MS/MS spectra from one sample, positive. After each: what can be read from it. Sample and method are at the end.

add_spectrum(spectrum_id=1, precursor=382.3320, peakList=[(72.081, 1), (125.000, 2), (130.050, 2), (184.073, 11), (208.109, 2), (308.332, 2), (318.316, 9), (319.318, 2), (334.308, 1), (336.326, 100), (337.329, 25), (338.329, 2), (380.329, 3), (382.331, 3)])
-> [M+H]+ of C23H43NO3; a weak lead is CCCCCCCCC=CCCCCCCCCN1CC(O)CC1C(=O)O or something close to it. Elutes at 7.4 min.
Ranked candidates for C23H43NO3 [M+H]+: CCCCCCCCC=CCCCCCCCCN1CC(O)CC1C(=O)O 0.46 | something else 0.54
Fragment ions: m/z 336.326 C22H42NO+ (loss of CH2O2)

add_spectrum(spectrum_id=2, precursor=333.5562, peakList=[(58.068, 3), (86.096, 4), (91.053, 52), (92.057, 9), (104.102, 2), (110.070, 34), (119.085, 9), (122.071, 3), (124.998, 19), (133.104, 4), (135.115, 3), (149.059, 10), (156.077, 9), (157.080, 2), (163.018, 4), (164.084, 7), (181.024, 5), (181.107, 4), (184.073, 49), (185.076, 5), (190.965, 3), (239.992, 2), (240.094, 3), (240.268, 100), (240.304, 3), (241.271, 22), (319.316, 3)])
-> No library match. No confident formula. Fragments with one fitting formula: 119.085 C9H11+, 91.053 C7H7+. Commonly read as 91.053 (benzyl or tropylium), though other structures fit. Elutes at 7.5 min.

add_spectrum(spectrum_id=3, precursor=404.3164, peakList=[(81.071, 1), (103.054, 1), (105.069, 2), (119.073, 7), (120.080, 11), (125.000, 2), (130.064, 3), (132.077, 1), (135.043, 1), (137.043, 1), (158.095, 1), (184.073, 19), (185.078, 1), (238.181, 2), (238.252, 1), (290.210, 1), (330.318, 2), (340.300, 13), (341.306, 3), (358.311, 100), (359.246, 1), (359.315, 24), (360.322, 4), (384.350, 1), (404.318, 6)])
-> Ion C25H42NO3+, likely [M+H]+ of C25H41NO3; structure open. Elutes at 7.6 min.
Fragment ions: m/z 120.080 C8H10N+ | m/z 340.300 C24H38N+ (loss of CH2O2 + H2O) | m/z 358.311 C24H40NO+ (loss of CH2O2) | m/z 404.318 precursor

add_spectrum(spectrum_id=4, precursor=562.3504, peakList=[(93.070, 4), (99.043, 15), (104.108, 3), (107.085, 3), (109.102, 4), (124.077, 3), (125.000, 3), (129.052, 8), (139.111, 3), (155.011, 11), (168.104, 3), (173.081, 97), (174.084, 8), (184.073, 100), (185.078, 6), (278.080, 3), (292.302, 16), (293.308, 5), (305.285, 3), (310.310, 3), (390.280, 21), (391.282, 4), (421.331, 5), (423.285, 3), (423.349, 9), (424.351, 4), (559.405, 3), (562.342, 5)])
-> Best ion formula, uncertain: C28H53NO8P+. Likely class: Glycerophospholipids. Elutes at 7.7 min.
Fragment ions: m/z 99.043 C5H7O2+ | m/z 109.102 C8H13+ | m/z 173.081 C8H13O4+ | m/z 421.331 C26H45O4+

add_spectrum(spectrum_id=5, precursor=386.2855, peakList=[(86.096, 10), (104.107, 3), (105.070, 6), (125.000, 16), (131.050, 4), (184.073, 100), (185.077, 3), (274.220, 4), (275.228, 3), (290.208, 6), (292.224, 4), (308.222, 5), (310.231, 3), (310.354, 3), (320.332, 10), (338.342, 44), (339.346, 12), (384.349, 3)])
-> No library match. No confident formula. Fragments with one fitting formula: 105.070 C8H9+, 86.096 C5H12N+. Elutes at 7.9 min.

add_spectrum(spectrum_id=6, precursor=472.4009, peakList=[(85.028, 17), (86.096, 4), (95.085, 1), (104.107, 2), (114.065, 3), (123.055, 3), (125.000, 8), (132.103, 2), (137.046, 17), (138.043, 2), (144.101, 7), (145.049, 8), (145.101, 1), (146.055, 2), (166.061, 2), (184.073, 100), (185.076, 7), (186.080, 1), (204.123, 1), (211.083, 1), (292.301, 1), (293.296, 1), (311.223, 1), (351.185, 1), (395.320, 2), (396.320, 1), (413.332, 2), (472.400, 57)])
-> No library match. No confident formula. Fragments with one fitting formula: 137.046 C5H5N4O+, 85.028 C4H5O2+. Elutes at 7.9 min.

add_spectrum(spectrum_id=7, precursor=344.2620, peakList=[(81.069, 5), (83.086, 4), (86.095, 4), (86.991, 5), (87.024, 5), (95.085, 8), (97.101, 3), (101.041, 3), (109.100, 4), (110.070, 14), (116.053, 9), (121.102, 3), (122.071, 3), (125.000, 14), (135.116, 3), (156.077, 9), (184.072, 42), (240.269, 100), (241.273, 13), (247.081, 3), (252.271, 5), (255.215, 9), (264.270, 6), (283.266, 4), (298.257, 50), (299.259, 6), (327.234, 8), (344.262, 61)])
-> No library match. No confident formula. Neutral losses: CH2O2 to 298.257. Fragments with one fitting formula: 95.085 C7H11+. Elutes at 8.0 min.

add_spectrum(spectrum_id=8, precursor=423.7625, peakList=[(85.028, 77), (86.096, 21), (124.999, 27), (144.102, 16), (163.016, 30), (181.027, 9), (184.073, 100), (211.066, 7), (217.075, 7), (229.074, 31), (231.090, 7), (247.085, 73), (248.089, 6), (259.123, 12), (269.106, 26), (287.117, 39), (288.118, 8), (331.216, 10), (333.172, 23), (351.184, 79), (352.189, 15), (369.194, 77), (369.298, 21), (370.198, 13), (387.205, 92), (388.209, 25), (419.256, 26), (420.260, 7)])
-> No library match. No confident formula. Fragments with one fitting formula: 144.102 C7H14NO2+, 86.096 C5H12N+, 85.028 C4H5O2+. Elutes at 8.1 min.

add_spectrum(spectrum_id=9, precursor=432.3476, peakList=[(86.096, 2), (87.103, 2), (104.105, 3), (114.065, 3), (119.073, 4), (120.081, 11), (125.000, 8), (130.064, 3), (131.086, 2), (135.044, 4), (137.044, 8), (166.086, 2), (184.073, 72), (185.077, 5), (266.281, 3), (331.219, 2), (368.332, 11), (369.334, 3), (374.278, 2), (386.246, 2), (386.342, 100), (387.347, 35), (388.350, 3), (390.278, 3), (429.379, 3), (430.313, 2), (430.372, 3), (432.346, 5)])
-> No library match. No confident formula. Neutral losses: CH2O2 to 386.342, CH2O2 + H2O to 368.332. Fragments with one fitting formula: 120.081 C8H10N+. Elutes at 8.3 min.

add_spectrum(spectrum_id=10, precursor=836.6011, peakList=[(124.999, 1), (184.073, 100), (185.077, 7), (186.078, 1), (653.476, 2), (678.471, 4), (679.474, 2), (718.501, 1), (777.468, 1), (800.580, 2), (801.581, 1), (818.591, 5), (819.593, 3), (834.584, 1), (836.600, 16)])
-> A weak lead: PC 36:1;O3, C44H86NO11P, [M+H]+. Elutes at 8.7 min.
Fragment ions: m/z 678.471 C35H69NO9P+ | m/z 818.591 C44H85NO10P+ (loss of H2O) | m/z 836.600 precursor

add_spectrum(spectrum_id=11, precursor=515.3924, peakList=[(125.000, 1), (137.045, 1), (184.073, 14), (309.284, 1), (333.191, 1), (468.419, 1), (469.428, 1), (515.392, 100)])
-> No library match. Formula candidates: C27H56NaO7+ (score 0.16, explains 60%). Elutes at 8.8 min.

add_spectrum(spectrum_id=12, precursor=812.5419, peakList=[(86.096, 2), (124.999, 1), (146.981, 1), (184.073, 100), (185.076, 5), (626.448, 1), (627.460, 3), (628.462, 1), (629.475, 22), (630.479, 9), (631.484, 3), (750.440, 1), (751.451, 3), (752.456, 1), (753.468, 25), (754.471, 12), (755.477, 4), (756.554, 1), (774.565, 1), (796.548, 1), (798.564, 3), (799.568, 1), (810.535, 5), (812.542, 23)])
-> Best ion formula, uncertain: C42H80NNaO10P+. Likely class: Glycerophospholipids. Elutes at 8.9 min.
Fragment ions: m/z 753.468 C39H71NaO10P+ (loss of C3H9N)

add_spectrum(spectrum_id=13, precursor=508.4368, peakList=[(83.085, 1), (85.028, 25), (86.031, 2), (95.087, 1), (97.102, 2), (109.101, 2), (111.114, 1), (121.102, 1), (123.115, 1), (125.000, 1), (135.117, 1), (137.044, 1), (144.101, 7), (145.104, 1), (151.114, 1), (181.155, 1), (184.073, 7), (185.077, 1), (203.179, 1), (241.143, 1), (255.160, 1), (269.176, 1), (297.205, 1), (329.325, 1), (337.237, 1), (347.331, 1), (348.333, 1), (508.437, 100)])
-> Ion formula C31H58NO4+; adduct and structure open. Likely class: Fatty Acyls. Elutes at 8.9 min.
Fragment ions: m/z 83.085 C6H11+ | m/z 85.028 C4H5O2+ | m/z 97.102 C7H13+ | m/z 109.101 C8H13+ | m/z 135.117 C10H15+ | m/z 144.101 C7H14NO2+ | m/z 241.143 C13H21O4+ | m/z 347.331 C24H43O+

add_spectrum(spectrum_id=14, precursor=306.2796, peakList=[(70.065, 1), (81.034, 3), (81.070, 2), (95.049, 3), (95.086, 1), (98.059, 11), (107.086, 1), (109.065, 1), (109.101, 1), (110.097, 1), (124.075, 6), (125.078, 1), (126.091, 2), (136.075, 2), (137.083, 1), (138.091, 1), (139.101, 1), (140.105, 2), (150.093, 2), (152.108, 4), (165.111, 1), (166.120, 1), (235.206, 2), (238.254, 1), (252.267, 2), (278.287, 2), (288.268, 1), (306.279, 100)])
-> A weak lead: FA 16:2 amide of pyrrolidine, C20H35NO, [M+H]+. Elutes at 9.0 min.
Fragment ions: m/z 70.065 C4H8N+ | m/z 81.034 C5H5O+ | m/z 81.070 C6H9+ | m/z 95.049 C6H7O+ | m/z 95.086 C7H11+ | m/z 98.059 C5H8NO+ | m/z 107.086 C8H11+ | m/z 109.065 C7H9O+ | m/z 109.101 C8H13+ | m/z 110.097 C7H12N+ | m/z 124.075 C7H10NO+ | m/z 126.091 C7H12NO+ | m/z 136.075 C8H10NO+ | m/z 137.083 C8H11NO+• | m/z 138.091 C8H12NO+ | m/z 152.108 C9H14NO+ | m/z 235.206 C16H27O+ (loss of C4H9N) | m/z 288.268 C20H34N+ (loss of H2O) | m/z 306.279 precursor

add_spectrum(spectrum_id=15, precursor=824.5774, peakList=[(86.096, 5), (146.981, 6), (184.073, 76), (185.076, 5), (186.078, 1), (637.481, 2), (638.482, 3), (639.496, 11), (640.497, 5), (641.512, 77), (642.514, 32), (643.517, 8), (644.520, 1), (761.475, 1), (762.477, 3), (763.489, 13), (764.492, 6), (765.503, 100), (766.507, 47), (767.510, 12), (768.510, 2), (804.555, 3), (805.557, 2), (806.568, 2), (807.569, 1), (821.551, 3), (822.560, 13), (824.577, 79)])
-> A weak lead: PC 36:2;O, C44H84NO9P, [M+Na]+. Elutes at 9.5 min.
Fragment ions: m/z 86.096 C5H12N+ | m/z 146.981 C2H5NaO4P+ | m/z 765.503 C41H75NaO9P+ (loss of C3H9N) | m/z 824.577 precursor

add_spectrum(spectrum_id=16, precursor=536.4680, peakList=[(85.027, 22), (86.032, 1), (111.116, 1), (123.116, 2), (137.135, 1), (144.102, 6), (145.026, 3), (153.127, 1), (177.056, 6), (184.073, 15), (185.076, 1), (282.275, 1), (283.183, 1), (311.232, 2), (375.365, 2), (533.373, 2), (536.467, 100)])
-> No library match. No confident formula. Fragments with one fitting formula: 153.127 C10H17O+, 144.102 C7H14NO2+, 123.116 C9H15+, 111.116 C8H15+. Elutes at 9.7 min.

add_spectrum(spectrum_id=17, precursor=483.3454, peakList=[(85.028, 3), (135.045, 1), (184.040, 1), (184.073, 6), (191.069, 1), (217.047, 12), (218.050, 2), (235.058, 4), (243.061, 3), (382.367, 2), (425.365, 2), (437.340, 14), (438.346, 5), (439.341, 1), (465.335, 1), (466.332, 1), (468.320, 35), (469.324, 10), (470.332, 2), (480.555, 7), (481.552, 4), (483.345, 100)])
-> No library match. No confident formula. Neutral losses: CH2O2 to 437.340. Fragments with one fitting formula: 85.028 C4H5O2+. Elutes at 10.1 min.

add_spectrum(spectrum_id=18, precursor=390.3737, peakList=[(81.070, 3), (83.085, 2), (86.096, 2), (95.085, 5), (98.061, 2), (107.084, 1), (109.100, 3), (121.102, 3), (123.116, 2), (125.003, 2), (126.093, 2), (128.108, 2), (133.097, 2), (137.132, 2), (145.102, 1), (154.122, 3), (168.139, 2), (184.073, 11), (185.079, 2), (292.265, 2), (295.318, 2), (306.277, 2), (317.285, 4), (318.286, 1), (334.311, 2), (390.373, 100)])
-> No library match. No confident formula. Fragments with one fitting formula: 168.139 C10H18NO+, 154.122 C9H16NO+, 137.132 C10H17+, 133.097 C5H13N2O2+, 95.085 C7H11+, 86.096 C5H12N+, 83.085 C6H11+, 81.070 C6H9+. Elutes at 10.1 min.

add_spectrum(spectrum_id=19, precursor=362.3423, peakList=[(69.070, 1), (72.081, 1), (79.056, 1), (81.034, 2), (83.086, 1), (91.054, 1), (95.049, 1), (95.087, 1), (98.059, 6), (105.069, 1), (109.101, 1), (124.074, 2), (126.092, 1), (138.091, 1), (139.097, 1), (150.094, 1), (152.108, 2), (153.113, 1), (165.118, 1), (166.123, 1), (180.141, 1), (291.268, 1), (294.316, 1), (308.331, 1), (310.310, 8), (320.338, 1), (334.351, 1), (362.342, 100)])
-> Probably FA 20:2 amide of pyrrolidine, C24H43NO, as [M+H]+. Elutes at 10.3 min.
Fragment ions: m/z 69.070 C5H9+ | m/z 72.081 C4H10N+ | m/z 81.034 C5H5O+ | m/z 83.086 C6H11+ | m/z 91.054 C7H7+ | m/z 95.049 C6H7O+ | m/z 98.059 C5H8NO+ | m/z 105.069 C8H9+ | m/z 109.101 C8H13+ | m/z 124.074 C7H10NO+ | m/z 138.091 C8H12NO+ | m/z 166.123 C10H16NO+ | m/z 291.268 C20H35O+ (loss of C4H9N) | m/z 308.331 C21H42N+ (loss of C3H2O) | m/z 310.310 C20H40NO+ (loss of C4H4) | m/z 362.342 precursor

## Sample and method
Source given for the study: food metagenome
Acquired on: maXis
Sample: method: C18 reverse phase UHPLC, ESI positive, Bruker maXis impact HD; extract: ethanol-water (19:1); material: Egg_omelet_or_scrambled_egg_with_meat_made_without_fat; setting: solid material, frozen
Title: GFOP - Food - Beverage - Data set 1
